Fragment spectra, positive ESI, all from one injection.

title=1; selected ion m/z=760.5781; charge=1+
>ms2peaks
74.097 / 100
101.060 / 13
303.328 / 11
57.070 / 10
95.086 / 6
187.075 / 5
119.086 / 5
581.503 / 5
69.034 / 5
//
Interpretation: By mass alone: 119.086 C9H11+, 101.060 C5H9O2+, 95.086 C7H11+, 74.097 C4H12N+, 57.070 C4H9+. Retention 9.8 min.

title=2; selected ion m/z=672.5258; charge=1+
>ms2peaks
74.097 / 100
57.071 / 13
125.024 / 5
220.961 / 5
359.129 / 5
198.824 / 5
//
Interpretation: Ion formula probably C34H74NO11+. A better scan would help confirm this. Retention 9.9 min.
Fragment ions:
- m/z 57.071 C4H9+
- m/z 125.024 C6H5O3+

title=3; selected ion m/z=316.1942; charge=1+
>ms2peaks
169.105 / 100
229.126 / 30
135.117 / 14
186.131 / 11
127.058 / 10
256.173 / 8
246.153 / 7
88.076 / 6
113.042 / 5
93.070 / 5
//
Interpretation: C16H30NO3S+; most likely C16H29NO3S as [M+H]+. No structure assigned. Class: Carboxylic acids and derivatives. Retention 9.9 min.
Fragment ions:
- m/z 88.076 C4H10NO+
- m/z 93.070 C7H9+
- m/z 113.042 C6H9S+
- m/z 127.058 C7H11S+
- m/z 135.117 C10H15+
- m/z 169.105 C10H17S+
- m/z 186.131 C10H20NS+
- m/z 229.126 C12H21O2S+ (loss of C4H9NO)
- m/z 246.153 C12H24NO2S+ (loss of C4H6O)
- m/z 256.173 C14H26NOS+ (loss of C2H4O2)

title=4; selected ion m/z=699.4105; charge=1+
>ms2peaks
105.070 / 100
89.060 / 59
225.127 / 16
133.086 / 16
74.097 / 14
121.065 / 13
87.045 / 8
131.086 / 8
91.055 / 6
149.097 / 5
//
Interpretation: Ion formula probably C40H59O10+. This spectrum alone may not be enough to confirm it. Retention 10.1 min.
Fragment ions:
- m/z 87.045 C4H7O2+
- m/z 91.055 C7H7+
- m/z 105.070 C8H9+
- m/z 121.065 C8H9O+
- m/z 131.086 C10H11+
- m/z 149.097 C10H13O+
- m/z 225.127 C16H17O+

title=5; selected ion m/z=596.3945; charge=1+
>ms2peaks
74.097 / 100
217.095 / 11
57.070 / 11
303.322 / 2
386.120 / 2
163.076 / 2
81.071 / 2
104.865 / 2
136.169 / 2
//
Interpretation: Ranked ion formulas (unconfirmed): C36H54NO6+, score 0.78. If C36H54NO6+: peaks explained: 74.097 C4H12N+, 57.070 C4H9+. Retention 10.2 min.

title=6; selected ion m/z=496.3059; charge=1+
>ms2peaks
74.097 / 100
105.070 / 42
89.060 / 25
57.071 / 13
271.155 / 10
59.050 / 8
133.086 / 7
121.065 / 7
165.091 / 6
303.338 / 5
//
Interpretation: Ranked ion formulas (unconfirmed): C30H42NO5+, score 0.75. If C30H42NO5+: fragment formulas: 271.155 C14H23O5+, 165.091 C10H13O2+, 121.065 C8H9O+, 105.070 C8H9+, 74.097 C4H12N+, 59.050 C3H7O+, 57.071 C4H9+. Retention 10.2 min.

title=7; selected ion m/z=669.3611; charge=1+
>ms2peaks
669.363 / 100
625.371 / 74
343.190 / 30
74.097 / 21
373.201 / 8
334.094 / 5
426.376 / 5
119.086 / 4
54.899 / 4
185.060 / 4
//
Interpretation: C36H54NaO10+; most likely C36H54O10 as [M+Na]+. No structure assigned. Retention 10.2 min.
Fragment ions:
- m/z 119.086 C9H11+
- m/z 185.060 C12H9O2+
- m/z 343.190 C19H28NaO4+
- m/z 373.201 C22H29O5+
- m/z 625.371 C35H54NaO8+ (loss of CO2)
- m/z 669.363 C36H54NaO10+ precursor

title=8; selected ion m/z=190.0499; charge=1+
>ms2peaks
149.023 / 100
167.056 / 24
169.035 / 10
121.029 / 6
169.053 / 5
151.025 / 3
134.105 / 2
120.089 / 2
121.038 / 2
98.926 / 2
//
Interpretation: Ion formula probably C10H8NO3+. Retention 10.3 min.
Fragment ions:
- m/z 121.029 C7H5O2+ (loss of C3H3NO)
- m/z 149.023 C8H5O3+ (loss of C2H3N)

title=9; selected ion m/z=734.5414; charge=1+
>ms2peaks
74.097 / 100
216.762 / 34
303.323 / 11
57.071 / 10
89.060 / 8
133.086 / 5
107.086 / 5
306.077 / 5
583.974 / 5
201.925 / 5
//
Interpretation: By mass alone: 133.086 C6H13O3+, 89.060 C4H9O2+, 74.097 C4H12N+. Retention 10.3 min.

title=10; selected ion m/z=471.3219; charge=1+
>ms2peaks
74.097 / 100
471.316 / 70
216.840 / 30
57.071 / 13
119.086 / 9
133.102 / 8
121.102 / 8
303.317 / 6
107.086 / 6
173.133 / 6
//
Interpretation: By mass alone: 173.133 C13H17+, 133.102 C10H13+, 121.102 C9H13+, 119.086 C9H11+, 107.086 C8H11+, 74.097 C4H12N+. Retention 10.6 min.

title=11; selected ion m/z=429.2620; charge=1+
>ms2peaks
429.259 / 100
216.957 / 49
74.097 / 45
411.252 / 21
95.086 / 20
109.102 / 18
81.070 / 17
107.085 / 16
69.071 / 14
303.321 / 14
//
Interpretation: Neutral losses: H2O to 411.252. By mass alone: 109.102 C8H13+, 107.085 C8H11+, 95.086 C7H11+, 81.070 C6H9+, 74.097 C4H12N+. Retention 10.6 min.

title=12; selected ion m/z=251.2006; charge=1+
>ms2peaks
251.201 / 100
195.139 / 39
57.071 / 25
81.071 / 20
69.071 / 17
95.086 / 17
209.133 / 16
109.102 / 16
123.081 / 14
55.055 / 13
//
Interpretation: C16H27O2+; most likely C16H26O2 as [M+H]+. No structure assigned. Retention 10.8 min.
Fragment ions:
- m/z 55.055 C4H7+
- m/z 57.071 C4H9+
- m/z 69.071 C5H9+
- m/z 81.071 C6H9+
- m/z 95.086 C7H11+
- m/z 109.102 C8H13+
- m/z 123.081 C8H11O+
- m/z 195.139 C12H19O2+ (loss of C4H8)
- m/z 251.201 C16H27O2+ precursor

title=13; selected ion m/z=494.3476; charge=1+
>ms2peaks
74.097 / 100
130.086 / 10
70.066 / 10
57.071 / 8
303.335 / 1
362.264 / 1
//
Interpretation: Ranked ion formulas (unconfirmed): C28H48NO6+, score 0.81. If right, neutral C28H47NO6, [M+H]+. If C28H48NO6+: fragments: 130.086 C6H12NO2+, 74.097 C4H12N+, 70.066 C4H8N+, 57.071 C4H9+. Retention 10.8 min.

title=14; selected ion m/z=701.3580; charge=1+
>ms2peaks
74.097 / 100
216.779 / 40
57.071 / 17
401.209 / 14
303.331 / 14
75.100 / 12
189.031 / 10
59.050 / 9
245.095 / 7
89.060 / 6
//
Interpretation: Ion formula probably C35H59O10P2+. A better scan would help confirm this. Much of the strong signal is not assigned to this ion. Retention 10.8 min.

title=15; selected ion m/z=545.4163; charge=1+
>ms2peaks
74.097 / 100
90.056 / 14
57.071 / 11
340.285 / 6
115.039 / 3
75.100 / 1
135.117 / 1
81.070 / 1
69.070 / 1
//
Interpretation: Ranked ion formulas (unconfirmed): C29H57N2O7+, score 0.80. If C29H57N2O7+: fragment formulas: 340.285 C20H38NO3+, 90.056 C3H8NO2+, 74.097 C4H12N+, 57.071 C4H9+. Retention 10.8 min.

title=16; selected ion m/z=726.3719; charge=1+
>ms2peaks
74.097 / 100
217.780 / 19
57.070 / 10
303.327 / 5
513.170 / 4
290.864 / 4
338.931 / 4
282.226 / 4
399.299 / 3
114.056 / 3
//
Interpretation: By mass alone: 74.097 C4H12N+, 57.070 C4H9+. Retention 11.0 min.

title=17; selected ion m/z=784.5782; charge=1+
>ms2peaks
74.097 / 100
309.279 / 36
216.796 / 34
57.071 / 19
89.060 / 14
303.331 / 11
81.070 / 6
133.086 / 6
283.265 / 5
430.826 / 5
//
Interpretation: By mass alone: 133.086 C6H13O3+, 89.060 C4H9O2+, 81.070 C6H9+, 74.097 C4H12N+, 57.071 C4H9+. Retention 11.0 min.

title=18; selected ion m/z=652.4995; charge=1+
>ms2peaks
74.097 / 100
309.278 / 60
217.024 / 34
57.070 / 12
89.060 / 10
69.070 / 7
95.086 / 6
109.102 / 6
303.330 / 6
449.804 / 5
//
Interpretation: Ion formula probably C34H70NO10+. Another ion of the same compound would help confirm this. Retention 11.1 min.
Fragment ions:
- m/z 57.070 C4H9+
- m/z 69.070 C5H9+
- m/z 74.097 C4H12N+
- m/z 95.086 C7H11+
- m/z 109.102 C8H13+

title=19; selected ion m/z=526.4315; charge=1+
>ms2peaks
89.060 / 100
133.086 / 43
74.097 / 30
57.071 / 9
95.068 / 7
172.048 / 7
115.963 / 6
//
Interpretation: Ion formula probably C27H60NO8+. Class: Organooxygen compounds. Retention 11.6 min.
Fragment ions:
- m/z 57.071 C4H9+

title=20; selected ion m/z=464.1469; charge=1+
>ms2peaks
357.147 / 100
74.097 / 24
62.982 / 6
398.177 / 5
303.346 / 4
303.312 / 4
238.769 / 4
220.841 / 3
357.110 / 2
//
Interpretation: By mass alone: 74.097 C4H12N+. Ranked ion formulas (unconfirmed): C22H27NO8P+, score 0.22. Retention 12.2 min.

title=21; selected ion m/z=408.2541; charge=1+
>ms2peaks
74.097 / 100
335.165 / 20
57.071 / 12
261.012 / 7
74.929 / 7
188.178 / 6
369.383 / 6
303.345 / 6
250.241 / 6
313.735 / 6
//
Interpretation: By mass alone: 74.097 C4H12N+. Ranked ion formulas (unconfirmed): C26H34NO3+, score 0.13. Retention 12.4 min.

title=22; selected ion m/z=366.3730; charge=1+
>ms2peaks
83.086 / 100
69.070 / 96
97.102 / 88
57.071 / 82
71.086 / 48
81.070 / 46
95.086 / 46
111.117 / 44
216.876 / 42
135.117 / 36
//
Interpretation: C24H48NO+; most likely C24H47NO as [M+H]+. No structure assigned. Retention 12.5 min.
Fragment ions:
- m/z 57.071 C4H9+
- m/z 69.070 C5H9+
- m/z 71.086 C5H11+
- m/z 81.070 C6H9+
- m/z 83.086 C6H11+
- m/z 95.086 C7H11+
- m/z 97.102 C7H13+
- m/z 111.117 C8H15+
- m/z 135.117 C10H15+

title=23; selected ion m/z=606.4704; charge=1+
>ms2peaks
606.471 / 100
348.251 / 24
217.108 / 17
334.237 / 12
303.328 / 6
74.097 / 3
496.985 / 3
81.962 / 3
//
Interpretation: By mass alone: 74.097 C4H12N+. Ranked ion formulas (unconfirmed): C34H65NNaO6+, score 0.11. Retention 12.6 min.

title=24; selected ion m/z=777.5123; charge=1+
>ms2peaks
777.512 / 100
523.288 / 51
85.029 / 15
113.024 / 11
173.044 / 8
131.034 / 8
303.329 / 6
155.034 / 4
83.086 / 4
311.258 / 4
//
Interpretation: By mass alone: 131.034 C5H7O4+, 113.024 C5H5O3+, 85.029 C4H5O2+, 83.086 C6H11+. Retention 12.6 min.

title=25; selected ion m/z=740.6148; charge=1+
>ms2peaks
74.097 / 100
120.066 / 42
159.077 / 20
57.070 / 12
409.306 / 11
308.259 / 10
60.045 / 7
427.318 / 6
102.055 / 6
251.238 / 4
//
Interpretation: By mass alone: 159.077 C6H11N2O3+, 120.066 C4H10NO3+, 102.055 C4H8NO2+, 74.097 C4H12N+, 57.070 C4H9+. Ranked ion formulas (unconfirmed): C42H82N3O7+, score 0.17. Retention 12.9 min.

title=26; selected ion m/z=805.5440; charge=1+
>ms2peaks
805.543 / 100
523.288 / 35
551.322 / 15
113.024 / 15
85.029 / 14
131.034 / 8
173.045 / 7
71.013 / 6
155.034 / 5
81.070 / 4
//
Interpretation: By mass alone: 173.045 C7H9O5+, 155.034 C7H7O4+, 131.034 C5H7O4+, 113.024 C5H5O3+, 85.029 C4H5O2+, 81.070 C6H9+, 71.013 C3H3O2+. Retention 13.6 min.

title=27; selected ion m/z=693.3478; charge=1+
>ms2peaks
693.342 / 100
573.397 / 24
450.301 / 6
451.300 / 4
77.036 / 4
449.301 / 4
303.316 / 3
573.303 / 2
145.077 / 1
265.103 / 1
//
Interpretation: By mass alone: 145.077 C9H9N2+. Retention 13.7 min.

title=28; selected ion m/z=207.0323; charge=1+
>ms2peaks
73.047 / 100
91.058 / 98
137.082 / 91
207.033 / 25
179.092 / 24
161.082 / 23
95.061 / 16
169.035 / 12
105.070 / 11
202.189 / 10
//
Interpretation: Reads as metal adduct ion. A better scan would help confirm this. Retention 14.8 min.

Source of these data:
Source given for the study: environmental samples
Instrument: Q Exactive HF
Preparation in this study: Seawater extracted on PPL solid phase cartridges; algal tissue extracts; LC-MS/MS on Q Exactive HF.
Material: seawater dissolved organic matter
Water position: Mid_water
Extract: PPL solid phase extraction
Setting: kelp forest site 2
Study: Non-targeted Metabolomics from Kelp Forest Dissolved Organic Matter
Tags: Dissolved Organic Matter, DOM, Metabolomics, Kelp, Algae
